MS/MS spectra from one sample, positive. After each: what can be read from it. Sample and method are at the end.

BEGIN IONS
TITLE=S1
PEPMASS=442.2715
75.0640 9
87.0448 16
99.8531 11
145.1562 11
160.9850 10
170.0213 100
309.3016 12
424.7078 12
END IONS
Fragments with one fitting formula: 87.0448 C4H7O2+. Candidate ion formulas, none certain: C23H41NO5P+ (score 0.40, explains 41%). CE 27.5.

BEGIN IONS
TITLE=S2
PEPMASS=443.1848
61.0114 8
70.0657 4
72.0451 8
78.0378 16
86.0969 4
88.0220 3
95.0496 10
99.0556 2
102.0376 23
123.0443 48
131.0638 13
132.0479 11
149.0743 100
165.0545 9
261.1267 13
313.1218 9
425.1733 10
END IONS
Candidate ion formulas, none certain: C20H31N2O7S+ (score 0.80, explains 82%). Top candidate: [M+H]+ of C20H30N2O7S. Assuming C20H31N2O7S+: fragment formulas: 313.1218 C14H21N2O4S+, 261.1267 C11H21N2O3S+, 165.0545 C9H9O3+, 149.0743 C5H13N2OS+, 132.0479 C5H10NOS+, 131.0638 C5H11N2S+, 123.0443 C7H7O2+, 102.0376 C4H8NS+, 95.0496 C6H7O+, 78.0378 C2H8NS+, 72.0451 C3H6NO+, 61.0114 C2H5S+. CE 27.5.

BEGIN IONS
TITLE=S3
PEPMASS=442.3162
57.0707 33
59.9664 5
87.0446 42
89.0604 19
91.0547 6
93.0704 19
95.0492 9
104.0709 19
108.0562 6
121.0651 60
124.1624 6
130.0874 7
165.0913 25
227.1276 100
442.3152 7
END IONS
Best ion formula, uncertain: C24H44NO6+. CE 27.5.
Peak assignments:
  57.0707 = C4H9+
  87.0446 = C4H7O2+
  91.0547 = C7H7+
  93.0704 = C7H9+
  95.0492 = C6H7O+
  104.0709 = C4H10NO2+
  121.0651 = C8H9O+
  130.0874 = C6H12NO2+
  165.0913 = C10H13O2+
  227.1276 = C12H19O4+
  442.3152 = C24H44NO6+ (precursor)
Chance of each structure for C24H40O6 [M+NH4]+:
  4,5-di-O-acetyl hygrophorone A14, CCCCCCCCCCCCCCC(OC(C)=O)C1(O)C(=O)C=CC1OC(C)=O: 11%
  something else: 89%

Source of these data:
Study organism: Marchantia polymorpha
Instrument: Q Exactive
Data set: Reference metabolome of Marchantia polymorpha, several tissues, redundant spectra removed
